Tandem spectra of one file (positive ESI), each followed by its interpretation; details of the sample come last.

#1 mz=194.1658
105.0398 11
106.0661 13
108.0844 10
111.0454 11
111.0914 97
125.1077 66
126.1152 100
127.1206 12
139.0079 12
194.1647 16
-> Tentative composition C11H20N3+. The call may need more than this one scan. (p = 0.83). Elutes at 0.3 min.
Annotated peaks: 106.0661 C7H8N+ (C4H12N2 lost) | 111.0914 C6H11N2+ (C5H9N lost) | 125.1077 C7H13N2+ (C4H7N lost) | 194.1647 C11H20N3+ (precursor)

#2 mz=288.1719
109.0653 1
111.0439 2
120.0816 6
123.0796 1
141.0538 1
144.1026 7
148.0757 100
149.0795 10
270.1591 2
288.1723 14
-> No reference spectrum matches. Candidate ion formulas, none certain: C14H27NO3P+ (score 0.52, explains 64%); C16H22N3O2+ (score 0.15, explains 76%). Top candidate: [M+H]+ of C14H26NO3P. Small ions: 148.0757 C9H10NO+, 144.1026 C7H14NO2+, 120.0816 C8H10N+. Elutes at 0.4 min.

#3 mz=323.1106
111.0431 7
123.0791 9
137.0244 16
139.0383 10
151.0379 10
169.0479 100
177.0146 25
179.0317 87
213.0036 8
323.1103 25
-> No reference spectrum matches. No confident formula. Elutes at 0.4 min.

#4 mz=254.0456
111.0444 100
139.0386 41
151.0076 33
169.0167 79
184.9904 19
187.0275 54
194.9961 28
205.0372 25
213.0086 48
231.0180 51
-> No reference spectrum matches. Candidate ion formulas, none certain: C14H8NO4+ (score 0.54, explains 39%). Top candidate: [M+H]+ of C14H7NO4. Elutes at 0.6 min.

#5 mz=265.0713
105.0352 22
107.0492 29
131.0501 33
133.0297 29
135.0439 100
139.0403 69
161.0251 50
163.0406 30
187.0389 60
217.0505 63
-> Tentative composition C13H13O6+. May be an in-source fragment. (p = 0.63). Elutes at 2.2 min.
Annotated peaks: 107.0492 C7H7O+ (C6H6O5 lost) | 131.0501 C9H7O+ (C4H6O5 lost) | 133.0297 C8H5O2+ (C5H8O4 lost) | 135.0439 C8H7O2+ (C5H6O4 lost) | 139.0403 C7H7O3+ (C6H6O3 lost) | 187.0389 C11H7O3+ (C2H6O3 lost) | 217.0505 C12H9O4+ (CH4O2 lost)

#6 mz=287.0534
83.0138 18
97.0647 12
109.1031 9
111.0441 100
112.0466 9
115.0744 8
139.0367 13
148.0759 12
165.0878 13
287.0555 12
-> C13H12NaO6+; most likely C13H12O6 as [M+Na]+. No structure assigned. Another ion of the same compound would help confirm this. (p = 0.87). Elutes at 2.3 min.
Annotated peaks: 83.0138 C4H3O2+ | 97.0647 C6H9O+ (C7H3NaO5 lost) | 111.0441 C6H7O2+ (C7H5NaO4 lost) | 139.0367 C5H8NaO3+ (C8H4O3 lost) | 287.0555 C13H12NaO6+ (precursor)

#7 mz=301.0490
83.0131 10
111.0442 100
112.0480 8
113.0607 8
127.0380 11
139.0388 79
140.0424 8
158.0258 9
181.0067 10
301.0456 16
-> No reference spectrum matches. No confident formula. Small ions: 111.0442 C6H7O2+, 83.0131 C4H3O2+. Elutes at 2.5 min.

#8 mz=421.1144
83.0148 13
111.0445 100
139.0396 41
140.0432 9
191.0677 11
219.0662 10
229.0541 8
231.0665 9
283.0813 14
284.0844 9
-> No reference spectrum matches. No confident formula. Small ions: 139.0396 C7H7O3+, 111.0445 C6H7O2+. Elutes at 2.7 min.

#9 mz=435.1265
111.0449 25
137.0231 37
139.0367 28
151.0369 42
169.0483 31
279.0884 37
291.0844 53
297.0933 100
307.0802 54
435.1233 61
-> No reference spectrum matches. No confident formula. Small ions: 111.0449 C6H7O2+. Elutes at 3.0 min.

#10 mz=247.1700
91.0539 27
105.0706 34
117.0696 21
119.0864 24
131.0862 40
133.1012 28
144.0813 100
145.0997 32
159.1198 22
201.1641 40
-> The ion is C16H23O2+. (p = 0.99). Elutes at 3.1 min.
Annotated peaks: 91.0539 C7H7+ (C9H16O2 lost) | 105.0706 C8H9+ (C8H14O2 lost) | 117.0696 C9H9+ (C7H14O2 lost) | 119.0864 C9H11+ (C7H12O2 lost) | 131.0862 C10H11+ (C6H12O2 lost) | 133.1012 C10H13+ (C6H10O2 lost) | 201.1641 C15H21+ (CH2O2 lost)

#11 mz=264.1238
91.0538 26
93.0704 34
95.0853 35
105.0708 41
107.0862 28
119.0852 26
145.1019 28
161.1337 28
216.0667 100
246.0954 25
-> Tentative composition C14H18NO4+. (p = 0.61). Elutes at 3.2 min.
Annotated peaks: 91.0538 C7H7+ (C7H11NO4 lost) | 93.0704 C7H9+ (C7H9NO4 lost) | 95.0853 C7H11+ (C7H7NO4 lost) | 105.0708 C8H9+ (C6H9NO4 lost) | 107.0862 C8H11+ (C6H7NO4 lost) | 119.0852 C9H11+ (C5H7NO4 lost) | 145.1019 C11H13+ (C3H5NO4 lost) | 161.1337 C12H17+ (C2HNO4 lost) | 216.0667 C12H10NO3+ (C2H8O lost)

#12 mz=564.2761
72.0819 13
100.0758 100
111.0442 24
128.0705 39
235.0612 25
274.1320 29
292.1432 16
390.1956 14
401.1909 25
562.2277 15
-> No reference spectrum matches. No confident formula. Small ions: 128.0705 C6H10NO2+, 111.0442 C6H7O2+, 100.0758 C5H10NO+. Elutes at 3.2 min.

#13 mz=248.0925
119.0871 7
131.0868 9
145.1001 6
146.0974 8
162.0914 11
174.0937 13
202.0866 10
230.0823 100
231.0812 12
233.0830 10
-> Tentative composition C13H14NO4+. (p = 0.86). Elutes at 3.2 min.
Annotated peaks: 131.0868 C10H11+ (C3H3NO4 lost) | 146.0974 C10H12N+ (C3H2O4 lost) | 162.0914 C10H12NO+ (C3H2O3 lost) | 202.0866 C12H12NO2+ (CH2O2 lost) | 230.0823 C13H12NO3+ (H2O lost)

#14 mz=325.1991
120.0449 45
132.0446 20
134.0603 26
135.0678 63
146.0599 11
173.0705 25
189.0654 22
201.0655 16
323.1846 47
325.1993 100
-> Tentative composition C16H30NaO5+. Another ion of the same compound would help confirm this. Much of the strong signal is not assigned to this ion. Elutes at 3.3 min.

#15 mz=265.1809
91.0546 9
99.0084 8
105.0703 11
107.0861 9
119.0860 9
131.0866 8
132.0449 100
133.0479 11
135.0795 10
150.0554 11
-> Tentative composition C16H25O3+. A better scan would help confirm this. Much of the strong signal is not assigned to this ion. Elutes at 3.3 min.

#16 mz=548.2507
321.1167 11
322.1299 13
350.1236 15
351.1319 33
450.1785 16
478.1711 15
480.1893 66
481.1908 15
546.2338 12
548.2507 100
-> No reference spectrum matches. No confident formula. Losses from the precursor: C5H8 to 480.1893. Elutes at 3.5 min.

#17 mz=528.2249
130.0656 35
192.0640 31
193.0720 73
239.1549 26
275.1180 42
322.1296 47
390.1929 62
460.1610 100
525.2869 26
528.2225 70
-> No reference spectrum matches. No confident formula. Small ions: 130.0656 C9H8N+. Elutes at 3.6 min.

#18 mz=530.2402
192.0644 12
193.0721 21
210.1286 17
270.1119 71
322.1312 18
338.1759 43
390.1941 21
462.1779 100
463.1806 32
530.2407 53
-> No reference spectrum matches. No confident formula. Losses from the precursor: C5H8 to 462.1779. Elutes at 3.7 min.

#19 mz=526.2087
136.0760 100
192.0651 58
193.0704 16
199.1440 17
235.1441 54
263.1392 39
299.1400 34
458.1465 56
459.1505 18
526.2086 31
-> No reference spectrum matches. No confident formula. Losses from the precursor: C5H8 to 458.1465. Small ions: 136.0760 C8H10NO+. Elutes at 3.8 min.

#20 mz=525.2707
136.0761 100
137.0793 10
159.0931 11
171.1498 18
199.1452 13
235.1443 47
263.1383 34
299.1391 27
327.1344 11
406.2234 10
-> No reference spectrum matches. No confident formula. Small ions: 171.1498 C9H19N2O+, 136.0761 C8H10NO+. Elutes at 3.8 min.

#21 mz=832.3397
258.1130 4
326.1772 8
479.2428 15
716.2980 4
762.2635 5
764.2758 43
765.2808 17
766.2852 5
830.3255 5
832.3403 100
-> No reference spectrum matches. No confident formula. Losses from the precursor: C5H8 to 764.2758. Elutes at 3.9 min.

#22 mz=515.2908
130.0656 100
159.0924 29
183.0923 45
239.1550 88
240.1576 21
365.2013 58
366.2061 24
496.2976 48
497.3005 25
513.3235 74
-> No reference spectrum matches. No confident formula. Small ions: 159.0924 C10H11N2+, 130.0656 C9H8N+. Elutes at 4.0 min.

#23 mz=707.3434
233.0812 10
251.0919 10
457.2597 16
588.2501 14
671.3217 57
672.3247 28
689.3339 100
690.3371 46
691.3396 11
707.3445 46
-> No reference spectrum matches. No confident formula. Losses from the precursor: H2O to 689.3339, 2 H2O to 671.3217. Elutes at 4.0 min.

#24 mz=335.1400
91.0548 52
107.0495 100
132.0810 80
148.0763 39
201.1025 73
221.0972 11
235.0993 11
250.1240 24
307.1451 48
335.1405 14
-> Tentative composition C20H19N2O3+. (p = 0.53). Elutes at 4.1 min.
Annotated peaks: 91.0548 C7H7+ | 107.0495 C7H7O+ | 132.0810 C9H10N+ | 148.0763 C9H10NO+ (C11H9NO2 lost) | 201.1025 C12H13N2O+ (C8H6O2 lost) | 221.0972 C16H13O+ (C4H6N2O2 lost) | 235.0993 C16H13NO+• | 250.1240 C17H16NO+ (C3H3NO2 lost) | 307.1451 C19H19N2O2+ (CO lost) | 335.1405 C20H19N2O3+ (precursor)
Chance of each structure for C20H18N2O3 [M+H]+: 9% Cn1c(=O)c(=Cc2ccc(O)cc2)n(C)c(=O)c1=Cc1ccccc1 (in silico) | 4% COc1cccc(C=C2NC(=O)C3Cc4ccccc4CN3C2=O)c1 | 87% other

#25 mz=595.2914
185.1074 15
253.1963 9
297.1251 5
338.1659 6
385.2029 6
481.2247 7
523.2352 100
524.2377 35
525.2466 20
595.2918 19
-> Tentative composition C35H39N4O5+. (p = 0.53). Elutes at 4.1 min.
Annotated peaks: 185.1074 C12H13N2+ | 253.1963 C19H25+ | 297.1251 C17H17N2O3+ | 338.1659 C23H20N3+ | 481.2247 C29H29N4O3+ (C6H10O2 lost) | 523.2352 C31H31N4O4+ (C4H8O lost) | 595.2918 C35H39N4O5+ (precursor)

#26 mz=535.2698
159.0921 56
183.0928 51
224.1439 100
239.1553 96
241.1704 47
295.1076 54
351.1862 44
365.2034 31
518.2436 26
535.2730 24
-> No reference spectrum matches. No confident formula. Losses from the precursor: NH3 to 518.2436. Small ions: 159.0921 C10H11N2+. Elutes at 4.1 min.

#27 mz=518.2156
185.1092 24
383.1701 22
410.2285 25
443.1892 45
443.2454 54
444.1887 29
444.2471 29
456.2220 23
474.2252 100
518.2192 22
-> The ion is C28H33NNaO7+. A better scan would help confirm this. Elutes at 4.4 min.

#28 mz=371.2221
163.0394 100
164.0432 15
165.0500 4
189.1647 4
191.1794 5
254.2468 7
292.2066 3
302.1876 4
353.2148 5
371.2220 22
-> [M+H-H2O]+ of C23H32O5; a weak lead is Mer-NF5003E, CC1CCC2C(C)(C)C(O)CCC2(C)C12Cc1c(O)cc(CO)c(C=O)c1O2 or something close to it. (p = 0.51). Elutes at 4.4 min.
Annotated peaks: 163.0394 C9H7O3+ | 191.1794 C14H23+ (C9H8O4 lost) | 371.2220 C23H31O4+ (precursor)
Chance of each structure for C23H32O5 [M+H-H2O]+: 30% Myrothecisin D, CC1CCC2C(=CCC(O)C2(C)C)C1(C)Cc1c(O)cc(CO)c(C=O)c1O | 16% CC1CCC2C(C)(C)C(O)CCC2(C)C12Cc1c(cc(CO)c(C=O)c1O)O2 | 12% Mer-NF5003E, CC1CCC2C(C)(C)C(O)CCC2(C)C12Cc1c(O)cc(CO)c(C=O)c1O2 | 4% CC1CCC2C(C)(C)C(O)CCC2(C)C12Cc1c(O)cc3c(c1O2)COC3O | 38% other

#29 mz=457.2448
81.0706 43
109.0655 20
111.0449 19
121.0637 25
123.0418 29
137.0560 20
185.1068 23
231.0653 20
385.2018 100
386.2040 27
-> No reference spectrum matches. No confident formula. Small ions: 111.0449 C6H7O2+, 109.0655 C7H9O+, 81.0706 C6H9+. Elutes at 4.5 min.

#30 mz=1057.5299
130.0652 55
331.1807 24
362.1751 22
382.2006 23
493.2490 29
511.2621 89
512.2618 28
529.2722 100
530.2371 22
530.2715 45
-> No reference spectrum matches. No confident formula. Small ions: 130.0652 C9H8N+. Elutes at 4.5 min.

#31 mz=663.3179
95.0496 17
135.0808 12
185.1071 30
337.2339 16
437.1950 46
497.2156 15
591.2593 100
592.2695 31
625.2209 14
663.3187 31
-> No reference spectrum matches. No confident formula. Small ions: 135.0808 C9H11O+, 95.0496 C6H7O+. Elutes at 4.5 min.

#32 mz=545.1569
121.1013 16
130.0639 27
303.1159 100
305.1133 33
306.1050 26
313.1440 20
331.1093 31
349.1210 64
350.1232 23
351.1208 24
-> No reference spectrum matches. No confident formula. Small ions: 121.1013 C9H13+. Elutes at 4.6 min.

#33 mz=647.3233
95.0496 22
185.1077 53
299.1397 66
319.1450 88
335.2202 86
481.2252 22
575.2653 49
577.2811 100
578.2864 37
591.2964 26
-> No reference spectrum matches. No confident formula. Small ions: 95.0496 C6H7O+. Elutes at 4.7 min.

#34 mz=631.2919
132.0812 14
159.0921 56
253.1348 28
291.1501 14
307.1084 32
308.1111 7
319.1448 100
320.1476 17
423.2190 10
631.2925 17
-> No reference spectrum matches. No confident formula. Small ions: 159.0921 C10H11N2+, 132.0812 C9H10N+. Elutes at 4.7 min.

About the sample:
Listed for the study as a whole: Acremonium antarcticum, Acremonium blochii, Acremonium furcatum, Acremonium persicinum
Instrument: impact HD
Preparation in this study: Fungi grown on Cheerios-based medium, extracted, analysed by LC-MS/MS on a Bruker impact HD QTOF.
Method: LC-MS/MS, Bruker impact HD
Medium: Cheerios-based medium
Data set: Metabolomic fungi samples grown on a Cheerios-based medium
Keywords: Metabolomic, fungi, Microbes, Cheerios
MassIVE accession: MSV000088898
